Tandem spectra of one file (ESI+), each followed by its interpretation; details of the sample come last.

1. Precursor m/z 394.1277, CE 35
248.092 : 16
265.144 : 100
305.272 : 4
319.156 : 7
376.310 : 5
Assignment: Candidate ion formulas, none certain: C14H24N3O8S+ (score 0.09, explains 60%). Eluted at 29.8 min.

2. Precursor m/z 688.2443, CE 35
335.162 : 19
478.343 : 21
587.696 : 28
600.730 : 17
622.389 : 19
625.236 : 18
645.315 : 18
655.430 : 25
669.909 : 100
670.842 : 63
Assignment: Ion formula probably C30H42NO17+. Much of the strong signal is not assigned to this ion. Eluted at 43.8 min.

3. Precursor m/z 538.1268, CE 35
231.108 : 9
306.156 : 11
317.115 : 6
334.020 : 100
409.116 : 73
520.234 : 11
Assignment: Not annotated. Eluted at 23.1 min.

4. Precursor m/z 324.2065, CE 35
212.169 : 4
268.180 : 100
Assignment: Ion formula probably C20H26N3O+. (p = 0.68). Eluted at 32.1 min.
Annotated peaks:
268.180 C17H22N3+ (loss of C3H4O)

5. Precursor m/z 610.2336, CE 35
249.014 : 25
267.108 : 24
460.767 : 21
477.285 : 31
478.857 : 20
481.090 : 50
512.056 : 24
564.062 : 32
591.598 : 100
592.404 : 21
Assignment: Ion formula probably C25H40NO16+. Much of the strong signal is not assigned to this ion. Eluted at 24.4 min.

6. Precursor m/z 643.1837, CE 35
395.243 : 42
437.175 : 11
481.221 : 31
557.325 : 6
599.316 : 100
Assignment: Ion formula probably C26H36NaO17+. Another ion of the same compound would help confirm this. Much of the strong signal is not assigned to this ion. Eluted at 43.5 min.

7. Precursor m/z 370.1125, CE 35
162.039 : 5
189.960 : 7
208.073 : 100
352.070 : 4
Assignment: Candidate ion formulas, none certain: C16H20NO9+ (score 0.78, explains 47%). Eluted at 25.9 min.

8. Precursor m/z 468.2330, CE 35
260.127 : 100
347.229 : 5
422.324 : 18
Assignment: Candidate ion formulas, none certain: C18H40NNaO9P+ (score 0.17, explains 72%). Eluted at 33.1 min.

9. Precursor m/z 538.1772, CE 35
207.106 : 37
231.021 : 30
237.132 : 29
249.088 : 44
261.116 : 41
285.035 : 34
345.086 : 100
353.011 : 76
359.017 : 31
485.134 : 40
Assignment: Candidate ion formulas, none certain: C29H27F3N3O2S+ (score 0.52, explains 82%). If right, neutral C29H26F3N3O2S, [M+H]+. Eluted at 34.0 min.

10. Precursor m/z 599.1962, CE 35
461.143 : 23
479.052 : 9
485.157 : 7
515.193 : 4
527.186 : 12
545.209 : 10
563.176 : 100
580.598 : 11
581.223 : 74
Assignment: [M+H]+ of C27H34O15; best candidate, uncertain: Phloretin + C-Hex, C-Hex, O=C(CCc1ccc(O)cc1)c1c(O)c(C2OC(CO)C(O)C(O)C2O)c(O)c(C2OC(CO)C(O)C(O)C2O)c1O. (p = 0.70). Eluted at 41.8 min.
Annotated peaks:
563.176 C27H31O13+ (loss of 2 H2O)
461.143 C23H25O10+

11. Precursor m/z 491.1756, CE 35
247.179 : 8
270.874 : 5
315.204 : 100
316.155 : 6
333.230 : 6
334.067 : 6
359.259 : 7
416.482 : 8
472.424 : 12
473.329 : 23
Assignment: No confident match or formula. Eluted at 41.5 min.

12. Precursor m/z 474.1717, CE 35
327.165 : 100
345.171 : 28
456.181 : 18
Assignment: Candidate ion formulas, none certain: C22H29NNaO9+ (score 0.13, explains 69%). Eluted at 31.7 min.

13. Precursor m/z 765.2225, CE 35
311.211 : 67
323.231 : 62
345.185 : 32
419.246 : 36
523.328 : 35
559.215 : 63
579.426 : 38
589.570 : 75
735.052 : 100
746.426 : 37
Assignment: Ion formula probably C33H42NaO19+. This scan alone may not settle the call. Much of the strong signal is not assigned to this ion. Eluted at 42.0 min.

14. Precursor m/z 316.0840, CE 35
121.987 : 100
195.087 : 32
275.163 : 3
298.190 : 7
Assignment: Candidate ion formulas, none certain: C13H18NO6S+ (score 0.40, explains 53%). Eluted at 29.8 min.

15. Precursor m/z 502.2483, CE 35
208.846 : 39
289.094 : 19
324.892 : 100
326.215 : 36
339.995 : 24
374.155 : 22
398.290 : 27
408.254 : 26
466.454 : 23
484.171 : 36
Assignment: Mass differences fit C6H8O6 to 326.215. Eluted at 23.8 min.

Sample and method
Listed for the study as a whole: Petroselinum crispum, blank sample
Mass spectrometer: LTQ-FT (Thermo Fisher Scientific)
Run details: tissue: root; cultivar: Paramount; organism: Petroselinum crispum; treatment: cultivation shelf grown
Project: LC-MS analysis of parsley
